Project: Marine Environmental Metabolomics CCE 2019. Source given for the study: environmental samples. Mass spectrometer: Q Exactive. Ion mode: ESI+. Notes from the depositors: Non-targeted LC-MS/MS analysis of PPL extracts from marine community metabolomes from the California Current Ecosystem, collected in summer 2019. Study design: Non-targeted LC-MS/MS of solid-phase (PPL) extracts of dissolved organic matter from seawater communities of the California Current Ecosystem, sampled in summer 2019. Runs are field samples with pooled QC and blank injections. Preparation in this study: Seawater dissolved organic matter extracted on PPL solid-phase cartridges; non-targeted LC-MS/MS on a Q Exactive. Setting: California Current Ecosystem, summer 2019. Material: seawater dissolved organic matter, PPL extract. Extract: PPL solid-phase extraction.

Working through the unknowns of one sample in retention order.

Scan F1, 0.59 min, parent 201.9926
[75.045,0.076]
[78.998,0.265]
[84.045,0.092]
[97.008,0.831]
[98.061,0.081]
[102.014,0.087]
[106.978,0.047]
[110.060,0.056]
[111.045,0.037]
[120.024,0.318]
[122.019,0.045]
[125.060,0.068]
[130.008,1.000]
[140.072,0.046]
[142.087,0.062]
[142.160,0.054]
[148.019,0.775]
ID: Unassigned.

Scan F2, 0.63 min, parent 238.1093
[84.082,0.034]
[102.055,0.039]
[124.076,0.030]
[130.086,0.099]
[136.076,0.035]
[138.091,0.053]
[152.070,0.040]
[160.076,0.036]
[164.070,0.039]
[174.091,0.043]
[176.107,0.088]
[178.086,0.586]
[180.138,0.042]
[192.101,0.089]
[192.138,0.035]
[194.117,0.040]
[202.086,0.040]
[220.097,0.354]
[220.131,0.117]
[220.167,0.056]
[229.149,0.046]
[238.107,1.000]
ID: By mass alone: 174.091 C11H12NO+, 136.076 C8H10NO+, 130.086 C6H12NO2+, 124.076 C7H10NO+, 102.055 C4H8NO2+.

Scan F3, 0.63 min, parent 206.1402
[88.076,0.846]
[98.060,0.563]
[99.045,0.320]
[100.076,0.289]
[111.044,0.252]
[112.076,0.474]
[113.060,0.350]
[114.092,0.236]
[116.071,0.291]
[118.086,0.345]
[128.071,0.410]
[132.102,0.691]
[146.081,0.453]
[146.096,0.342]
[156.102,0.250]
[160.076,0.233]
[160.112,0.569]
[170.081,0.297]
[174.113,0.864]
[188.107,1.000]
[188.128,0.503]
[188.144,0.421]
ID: By mass alone: 174.113 C8H16NO3+, 160.112 C11H14N+, 146.096 C10H12N+, 146.081 C6H12NO3+, 132.102 C6H14NO2+, 118.086 C5H12NO2+, 116.071 C5H10NO2+, 114.092 C6H12NO+, 100.076 C5H10NO+, 88.076 C4H10NO+.

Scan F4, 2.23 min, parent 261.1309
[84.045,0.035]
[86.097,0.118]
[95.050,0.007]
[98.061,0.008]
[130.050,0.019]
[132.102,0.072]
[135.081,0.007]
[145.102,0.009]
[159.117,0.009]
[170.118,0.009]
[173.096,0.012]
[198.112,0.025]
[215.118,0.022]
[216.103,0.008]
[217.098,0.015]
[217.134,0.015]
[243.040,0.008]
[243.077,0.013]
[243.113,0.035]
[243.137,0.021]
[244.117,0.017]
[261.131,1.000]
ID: By mass alone: 170.118 C9H16NO2+, 159.117 C12H15+, 135.081 C9H11O+, 132.102 C6H14NO2+, 98.061 C5H8NO+, 95.050 C6H7O+, 86.097 C5H12N+, 84.045 C4H6NO+. Often a marker: 86.097 (leucine or isoleucine immonium), 84.045 (glutamate or glutamine fragment); isomers are possible.

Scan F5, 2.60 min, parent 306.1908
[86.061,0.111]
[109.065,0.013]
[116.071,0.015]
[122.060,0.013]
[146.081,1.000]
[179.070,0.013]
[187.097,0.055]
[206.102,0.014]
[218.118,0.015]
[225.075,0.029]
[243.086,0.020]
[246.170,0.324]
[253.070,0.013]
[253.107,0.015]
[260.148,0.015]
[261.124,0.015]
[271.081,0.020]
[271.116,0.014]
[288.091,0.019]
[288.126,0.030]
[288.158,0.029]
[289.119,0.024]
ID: Tentative composition C14H28NO6+. Confidence 0.71.
Peak formulas, by exact mass: m/z 86.061 C4H8NO+; m/z 146.081 C6H12NO3+ (loss of C8H16O3); m/z 187.097 C9H15O4+ (loss of C5H13NO2); m/z 246.170 C12H24NO4+ (loss of C2H4O2)

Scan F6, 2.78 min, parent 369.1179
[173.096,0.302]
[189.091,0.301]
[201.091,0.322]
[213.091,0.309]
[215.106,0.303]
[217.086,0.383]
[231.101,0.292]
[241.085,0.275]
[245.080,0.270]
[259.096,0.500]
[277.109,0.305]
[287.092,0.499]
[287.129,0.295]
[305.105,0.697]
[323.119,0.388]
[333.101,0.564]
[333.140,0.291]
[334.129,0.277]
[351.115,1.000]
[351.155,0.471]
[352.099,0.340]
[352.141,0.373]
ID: No confident match or formula.

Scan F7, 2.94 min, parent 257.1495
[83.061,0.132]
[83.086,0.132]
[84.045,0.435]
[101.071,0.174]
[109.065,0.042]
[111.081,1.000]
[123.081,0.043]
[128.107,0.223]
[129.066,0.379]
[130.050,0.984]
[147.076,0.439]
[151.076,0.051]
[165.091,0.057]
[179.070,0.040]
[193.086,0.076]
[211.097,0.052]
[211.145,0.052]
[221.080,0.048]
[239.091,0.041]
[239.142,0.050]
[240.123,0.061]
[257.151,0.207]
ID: Likely formula C12H20N2O4 ([M+H]+, ion C12H21N2O4+). Likely class: Carboxylic acids and derivatives. Confidence 0.72.
Peak formulas, by exact mass: m/z 83.061 C4H7N2+ (loss of C8H14O4); m/z 83.086 C6H11+ (loss of C6H10N2O4); m/z 84.045 C4H6NO+ (loss of C8H15NO3); m/z 101.071 C4H9N2O+ (loss of C8H12O3); m/z 109.065 C7H9O+ (loss of C5H12N2O3); m/z 111.081 C7H11O+ (loss of C5H10N2O3); m/z 123.081 C8H11O+ (loss of C4H10N2O3); m/z 128.107 C7H14NO+ (loss of C5H7NO3); m/z 129.066 C5H9N2O2+ (loss of C7H12O2); m/z 130.050 C5H8NO3+ (loss of C7H13NO); m/z 147.076 C5H11N2O3+ (loss of C7H10O); m/z 151.076 C9H11O2+ (loss of C3H10N2O2); m/z 165.091 C10H13O2+ (loss of C2H8N2O2); m/z 179.070 C10H11O3+ (loss of C2H10N2O); m/z 193.086 C11H13O3+ (loss of CH8N2O); m/z 211.097 C11H15O4+ (loss of CH6N2); m/z 211.145 C11H19N2O2+ (loss of CH2O2); m/z 240.123 C12H18NO4+ (loss of NH3); m/z 257.151 C12H21N2O4+ (precursor)
Chance of each structure for C12H20N2O4 [M+H]+: N(2)-[(2E)-3-methylhex-2-enoyl]-glutamine, CCCC(C)=CC(=O)NC(CCC(N)=O)C(=O)O: 17%; 5-amino-2-(hept-2-enoylamino)-5-oxopentanoic acid, CCCCC=CC(=O)NC(CCC(N)=O)C(=O)O (in silico): 6%; not listed: 77%

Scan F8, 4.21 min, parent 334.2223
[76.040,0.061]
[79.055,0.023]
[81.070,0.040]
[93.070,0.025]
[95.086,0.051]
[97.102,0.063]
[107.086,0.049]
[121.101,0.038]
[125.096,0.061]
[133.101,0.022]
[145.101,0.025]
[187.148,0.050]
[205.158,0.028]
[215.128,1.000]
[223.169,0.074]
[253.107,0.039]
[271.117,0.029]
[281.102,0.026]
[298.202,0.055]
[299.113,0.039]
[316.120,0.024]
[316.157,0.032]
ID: Tentative composition C16H32NO6+. This spectrum alone may not be enough to confirm it. Confidence 0.65.
Peak formulas, by exact mass: m/z 95.086 C7H11+; m/z 97.102 C7H13+; m/z 107.086 C8H11+; m/z 125.096 C8H13O+; m/z 187.148 C14H19+ (loss of C2H13NO6); m/z 215.128 C11H19O4+ (loss of C5H13NO2); m/z 223.169 C14H23O2+ (loss of C2H9NO4); m/z 298.202 C16H28NO4+ (loss of 2 H2O)

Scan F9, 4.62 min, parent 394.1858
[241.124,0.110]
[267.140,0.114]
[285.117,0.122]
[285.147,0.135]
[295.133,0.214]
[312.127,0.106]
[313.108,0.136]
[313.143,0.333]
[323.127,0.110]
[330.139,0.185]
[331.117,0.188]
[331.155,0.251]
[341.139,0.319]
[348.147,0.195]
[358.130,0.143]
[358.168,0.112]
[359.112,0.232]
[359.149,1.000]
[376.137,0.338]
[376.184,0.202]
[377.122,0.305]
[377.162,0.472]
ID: Neutral losses: H2O + NH3 to 359.149.

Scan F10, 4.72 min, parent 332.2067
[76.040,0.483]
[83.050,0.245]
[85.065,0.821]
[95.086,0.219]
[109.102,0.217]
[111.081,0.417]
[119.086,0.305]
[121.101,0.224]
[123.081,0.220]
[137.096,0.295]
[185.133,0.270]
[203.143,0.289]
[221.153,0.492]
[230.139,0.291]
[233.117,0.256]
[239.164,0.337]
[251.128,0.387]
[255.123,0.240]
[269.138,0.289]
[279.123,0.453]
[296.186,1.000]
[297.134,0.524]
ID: Likely formula C16H29NO6 ([M+H]+, ion C16H30NO6+). Confidence 0.84.
Peak formulas, by exact mass: m/z 76.040 C2H6NO2+; m/z 83.050 C5H7O+; m/z 85.065 C5H9O+; m/z 95.086 C7H11+; m/z 109.102 C8H13+; m/z 111.081 C7H11O+; m/z 119.086 C9H11+; m/z 121.101 C9H13+; m/z 123.081 C8H11O+; m/z 137.096 C9H13O+ (loss of C7H17NO5); m/z 185.133 C14H17+ (loss of C2H13NO6); m/z 203.143 C14H19O+ (loss of C2H11NO5); m/z 221.153 C14H21O2+ (loss of C2H9NO4); m/z 230.139 C11H20NO4+ (loss of C5H10O2); m/z 233.117 C14H17O3+ (loss of C2H13NO3); m/z 239.164 C14H23O3+ (loss of C2H7NO3); m/z 251.128 C14H19O4+ (loss of C2H11NO2); m/z 255.123 C13H19O5+ (loss of C3H11NO); m/z 269.138 C14H21O5+ (loss of C2H9NO); m/z 296.186 C16H26NO4+ (loss of 2 H2O)

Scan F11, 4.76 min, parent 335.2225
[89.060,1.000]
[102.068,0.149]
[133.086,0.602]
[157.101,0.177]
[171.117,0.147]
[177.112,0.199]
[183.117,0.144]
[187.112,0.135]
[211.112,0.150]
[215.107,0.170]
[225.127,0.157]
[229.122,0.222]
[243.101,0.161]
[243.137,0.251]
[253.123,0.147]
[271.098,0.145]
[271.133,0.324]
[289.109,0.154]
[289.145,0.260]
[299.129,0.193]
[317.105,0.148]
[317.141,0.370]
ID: Likely formula C20H30O4 ([M+H]+, ion C20H31O4+).

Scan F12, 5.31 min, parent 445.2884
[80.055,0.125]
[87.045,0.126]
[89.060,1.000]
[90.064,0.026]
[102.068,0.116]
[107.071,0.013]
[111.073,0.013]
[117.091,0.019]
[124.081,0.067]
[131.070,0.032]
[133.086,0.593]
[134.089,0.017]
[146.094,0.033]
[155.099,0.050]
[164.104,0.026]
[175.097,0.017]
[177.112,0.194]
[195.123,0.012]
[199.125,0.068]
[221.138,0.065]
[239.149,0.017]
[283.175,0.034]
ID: By mass alone: 133.086 C6H13O3+, 89.060 C4H9O2+, 87.045 C4H7O2+. Often a marker: 133.086 (polyethylene glycol unit), 89.060 (polyethylene glycol unit); isomers are possible.

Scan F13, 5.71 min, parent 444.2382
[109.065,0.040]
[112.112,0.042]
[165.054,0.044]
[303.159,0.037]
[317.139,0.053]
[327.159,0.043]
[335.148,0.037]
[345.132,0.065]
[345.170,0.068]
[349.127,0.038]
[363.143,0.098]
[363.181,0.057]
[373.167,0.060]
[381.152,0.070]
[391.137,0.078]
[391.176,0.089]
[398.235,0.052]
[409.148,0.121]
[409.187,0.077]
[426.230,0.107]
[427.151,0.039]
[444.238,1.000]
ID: Neutral losses: H2O to 426.230. By mass alone: 112.112 C7H14N+, 109.065 C7H9O+.

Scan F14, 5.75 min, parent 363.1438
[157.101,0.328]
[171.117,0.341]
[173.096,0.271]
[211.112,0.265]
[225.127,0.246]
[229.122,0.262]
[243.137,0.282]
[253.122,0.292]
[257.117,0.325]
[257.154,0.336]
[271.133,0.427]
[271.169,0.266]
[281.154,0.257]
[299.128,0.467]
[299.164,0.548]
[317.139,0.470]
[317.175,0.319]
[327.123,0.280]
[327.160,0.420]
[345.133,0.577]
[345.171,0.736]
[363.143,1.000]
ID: Likely formula C19H22O7 ([M+H]+, ion C19H23O7+). Confidence 0.90.
Peak formulas, by exact mass: m/z 157.101 C12H13+; m/z 171.117 C13H15+ (loss of C6H8O7); m/z 173.096 C12H13O+ (loss of C7H10O6); m/z 211.112 C15H15O+ (loss of C4H8O6); m/z 225.127 C16H17O+ (loss of C3H6O6); m/z 229.122 C15H17O2+ (loss of C4H6O5); m/z 253.122 C17H17O2+ (loss of C2H6O5); m/z 257.117 C16H17O3+ (loss of C3H6O4); m/z 257.154 C17H21O2+ (loss of C2H2O5); m/z 271.133 C17H19O3+ (loss of C2H4O4); m/z 299.128 C18H19O4+ (loss of CH2O2 + H2O); m/z 317.139 C18H21O5+ (loss of CH2O2); m/z 327.123 C19H19O5+ (loss of 2 H2O); m/z 345.133 C19H21O6+ (loss of H2O); m/z 363.143 C19H23O7+ (precursor)

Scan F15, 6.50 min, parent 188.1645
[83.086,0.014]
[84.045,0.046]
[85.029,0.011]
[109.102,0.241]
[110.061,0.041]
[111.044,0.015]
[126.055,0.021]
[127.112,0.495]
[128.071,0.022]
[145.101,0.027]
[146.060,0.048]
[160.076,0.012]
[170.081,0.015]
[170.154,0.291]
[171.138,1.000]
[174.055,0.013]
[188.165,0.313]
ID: [M+H]+ of C10H21NO2; best candidate, uncertain: NAE 8:0, CCCCCCCC(=O)NCCO. Confidence 0.56.
Peak formulas, by exact mass: m/z 84.045 C4H6NO+ (loss of C6H16O); m/z 109.102 C8H13+ (loss of C2H9NO2); m/z 127.112 C8H15O+ (loss of C2H7NO); m/z 170.154 C10H20NO+ (loss of H2O); m/z 171.138 C10H19O2+ (loss of NH3); m/z 188.165 C10H22NO2+ (precursor)
Chance of each structure for C10H21NO2 [M+H]+: NAE 8:0, CCCCCCCC(=O)NCCO: 56%; 2-aminoethyl octanoate, CCCCCCCC(=O)OCCN (in silico): 3%; not listed: 41%

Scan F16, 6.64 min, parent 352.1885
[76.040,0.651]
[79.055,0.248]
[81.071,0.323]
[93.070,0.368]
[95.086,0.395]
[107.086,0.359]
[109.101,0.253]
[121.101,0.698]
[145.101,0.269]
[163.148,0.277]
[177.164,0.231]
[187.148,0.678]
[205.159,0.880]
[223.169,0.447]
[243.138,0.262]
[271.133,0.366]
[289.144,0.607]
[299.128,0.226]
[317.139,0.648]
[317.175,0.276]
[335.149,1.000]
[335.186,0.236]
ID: By mass alone: 163.148 C12H19+, 121.101 C9H13+, 109.101 C8H13+, 107.086 C8H11+, 95.086 C7H11+, 93.070 C7H9+, 81.071 C6H9+, 79.055 C6H7+.

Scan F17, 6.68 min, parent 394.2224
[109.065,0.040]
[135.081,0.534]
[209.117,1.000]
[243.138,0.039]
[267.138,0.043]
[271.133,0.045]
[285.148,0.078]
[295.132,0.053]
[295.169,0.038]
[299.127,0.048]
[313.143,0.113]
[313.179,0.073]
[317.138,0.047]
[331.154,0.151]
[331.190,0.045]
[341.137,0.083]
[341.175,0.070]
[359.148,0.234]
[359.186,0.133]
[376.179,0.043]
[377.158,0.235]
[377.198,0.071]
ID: [M+NH4]+ of C21H28O6; probably Bisphenol A bis(2,3-dihydroxypropyl) ether, CC(C)(c1ccc(OCC(O)CO)cc1)c1ccc(OCC(O)CO)cc1 or a near isomer. Likely class: Benzene and substituted derivatives. Confidence 0.90.
Peak formulas, by exact mass: m/z 135.081 C9H11O+; m/z 209.117 C12H17O3+ (loss of C9H15NO3); m/z 267.138 C18H19O2+ (loss of C3H13NO4); m/z 285.148 C18H21O3+ (loss of C3H11NO3); m/z 331.190 C20H27O4+ (loss of CH5NO2); m/z 341.175 C21H25O4+ (loss of 2 H2O + NH3); m/z 359.186 C21H27O5+ (loss of H2O + NH3); m/z 377.198 C21H29O6+ (loss of NH3)
Chance of each structure for C21H28O6 [M+NH4]+: Bisphenol A bis(2,3-dihydroxypropyl) ether, CC(C)(c1ccc(OCC(O)CO)cc1)c1ccc(OCC(O)CO)cc1: 45%; not listed: 55%

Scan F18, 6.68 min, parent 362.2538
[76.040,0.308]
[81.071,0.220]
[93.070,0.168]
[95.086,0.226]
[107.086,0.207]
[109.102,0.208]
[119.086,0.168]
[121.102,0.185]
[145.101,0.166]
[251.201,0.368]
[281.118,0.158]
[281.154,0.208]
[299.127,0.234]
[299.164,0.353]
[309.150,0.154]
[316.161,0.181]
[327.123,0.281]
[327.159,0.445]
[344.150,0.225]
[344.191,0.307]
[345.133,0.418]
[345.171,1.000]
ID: By mass alone: 121.102 C9H13+, 119.086 C9H11+, 109.102 C8H13+, 107.086 C8H11+, 95.086 C7H11+, 93.070 C7H9+.

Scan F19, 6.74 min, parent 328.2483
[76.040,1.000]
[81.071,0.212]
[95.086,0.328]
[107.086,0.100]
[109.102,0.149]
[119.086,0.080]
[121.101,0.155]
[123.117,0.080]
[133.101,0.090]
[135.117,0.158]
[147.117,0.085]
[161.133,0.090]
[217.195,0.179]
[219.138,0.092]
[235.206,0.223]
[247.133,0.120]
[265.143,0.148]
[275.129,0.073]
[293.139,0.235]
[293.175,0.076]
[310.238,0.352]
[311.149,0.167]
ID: Likely formula C18H33NO4 ([M+H]+, ion C18H34NO4+). Likely class: Carboxylic acids and derivatives. Confidence 0.97.
Peak formulas, by exact mass: m/z 76.040 C2H6NO2+; m/z 81.071 C6H9+; m/z 95.086 C7H11+; m/z 107.086 C8H11+; m/z 109.102 C8H13+; m/z 119.086 C9H11+; m/z 121.101 C9H13+; m/z 123.117 C9H15+; m/z 133.101 C10H13+ (loss of C8H21NO4); m/z 135.117 C10H15+ (loss of C8H19NO4); m/z 147.117 C11H15+ (loss of C7H19NO4); m/z 161.133 C12H17+ (loss of C6H17NO4); m/z 217.195 C16H25+ (loss of C2H9NO4); m/z 235.206 C16H27O+ (loss of C2H7NO3); m/z 310.238 C18H32NO3+ (loss of H2O)

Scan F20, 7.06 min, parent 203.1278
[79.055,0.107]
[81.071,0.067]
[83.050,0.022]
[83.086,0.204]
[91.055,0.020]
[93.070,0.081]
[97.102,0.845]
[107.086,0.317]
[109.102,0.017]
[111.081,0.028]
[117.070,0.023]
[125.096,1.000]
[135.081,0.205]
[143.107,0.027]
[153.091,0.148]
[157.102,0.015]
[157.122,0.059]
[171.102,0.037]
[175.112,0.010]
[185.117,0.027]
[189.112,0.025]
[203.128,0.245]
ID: [M+H]+ of C10H18O4; a weak lead is COC(=O)CCCCCCCC(=O)O or something close to it. Confidence 0.52.
Peak formulas, by exact mass: m/z 79.055 C6H7+ (loss of C4H12O4); m/z 81.071 C6H9+ (loss of C4H10O4); m/z 83.086 C6H11+ (loss of C4H8O4); m/z 93.070 C7H9+ (loss of C3H10O4); m/z 97.102 C7H13+ (loss of C3H6O4); m/z 107.086 C8H11+ (loss of C2H8O4); m/z 125.096 C8H13O+ (loss of C2H6O3); m/z 135.081 C9H11O+ (loss of CH8O3); m/z 153.091 C9H13O2+ (loss of CH6O2); m/z 157.122 C9H17O2+ (loss of CH2O2); m/z 203.128 C10H19O4+ (precursor)
Chance of each structure for C10H18O4 [M+H]+: COC(=O)CCCCCCCC(=O)O: 39%; Sebacic acid, O=C(O)CCCCCCCCC(=O)O: 9%; not listed: 52%

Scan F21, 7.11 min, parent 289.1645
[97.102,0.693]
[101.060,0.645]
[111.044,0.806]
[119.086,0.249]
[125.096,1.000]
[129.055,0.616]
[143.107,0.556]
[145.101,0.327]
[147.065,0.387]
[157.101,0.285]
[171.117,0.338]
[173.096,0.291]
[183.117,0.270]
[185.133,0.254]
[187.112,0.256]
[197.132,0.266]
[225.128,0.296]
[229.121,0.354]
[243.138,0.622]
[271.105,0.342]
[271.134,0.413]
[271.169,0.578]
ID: Tentative composition C14H25O6+. Confidence 0.76.
Peak formulas, by exact mass: m/z 97.102 C7H13+ (loss of C7H12O6); m/z 101.060 C5H9O2+ (loss of C9H16O4); m/z 111.044 C6H7O2+ (loss of C8H18O4); m/z 119.086 C9H11+ (loss of C5H14O6); m/z 125.096 C8H13O+ (loss of C6H12O5); m/z 129.055 C6H9O3+ (loss of C8H16O3); m/z 143.107 C8H15O2+ (loss of C6H10O4); m/z 147.065 C6H11O4+ (loss of C8H14O2); m/z 157.101 C12H13+ (loss of C2H12O6); m/z 171.117 C13H15+ (loss of CH10O6); m/z 173.096 C12H13O+ (loss of C2H12O5); m/z 187.112 C13H15O+ (loss of CH10O5)

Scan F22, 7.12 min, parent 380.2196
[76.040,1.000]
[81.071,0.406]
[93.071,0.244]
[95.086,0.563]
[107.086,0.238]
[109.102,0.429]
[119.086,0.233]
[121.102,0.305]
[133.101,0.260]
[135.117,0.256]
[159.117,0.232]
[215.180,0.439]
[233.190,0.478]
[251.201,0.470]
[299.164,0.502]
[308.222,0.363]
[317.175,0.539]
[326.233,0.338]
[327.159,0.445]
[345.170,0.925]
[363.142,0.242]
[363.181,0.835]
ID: By mass alone: 159.117 C12H15+, 135.117 C10H15+, 133.101 C10H13+, 121.102 C9H13+, 119.086 C9H11+, 109.102 C8H13+, 107.086 C8H11+, 95.086 C7H11+, 93.071 C7H9+, 81.071 C6H9+.
